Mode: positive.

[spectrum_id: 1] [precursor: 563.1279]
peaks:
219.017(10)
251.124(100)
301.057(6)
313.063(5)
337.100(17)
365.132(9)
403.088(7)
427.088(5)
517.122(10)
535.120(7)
Losses from the precursor: CH2O2 to 517.122. Tentative formulas, best first: C28H23N2O11+ (93% of fragment height). If right, neutral C28H22N2O11, [M+H]+. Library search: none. RT = 184 s

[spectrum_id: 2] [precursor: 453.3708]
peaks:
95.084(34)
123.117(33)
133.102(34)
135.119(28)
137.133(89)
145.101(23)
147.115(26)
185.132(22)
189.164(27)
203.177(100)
By mass alone: 145.101 C11H13+, 137.133 C10H17+, 123.117 C9H15+. Formula: undetermined. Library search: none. RT = 627 s

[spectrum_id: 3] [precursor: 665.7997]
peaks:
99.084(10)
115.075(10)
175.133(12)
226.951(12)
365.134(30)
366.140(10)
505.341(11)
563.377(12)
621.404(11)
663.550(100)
By mass alone: 115.075 C6H11O2+. Formula: undetermined. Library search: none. RT = 723 s

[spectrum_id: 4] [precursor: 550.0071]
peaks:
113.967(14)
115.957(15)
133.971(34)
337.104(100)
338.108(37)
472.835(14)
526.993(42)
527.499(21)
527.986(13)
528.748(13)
Reads as inorganic or metal-containing ion. (p = 0.65). RT = 813 s

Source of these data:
Organism: Homo sapiens
MS platform: maXis
Study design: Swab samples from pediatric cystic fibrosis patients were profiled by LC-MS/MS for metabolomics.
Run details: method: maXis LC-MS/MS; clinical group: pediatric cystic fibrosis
Dataset: Pediatric CF samples
Accession: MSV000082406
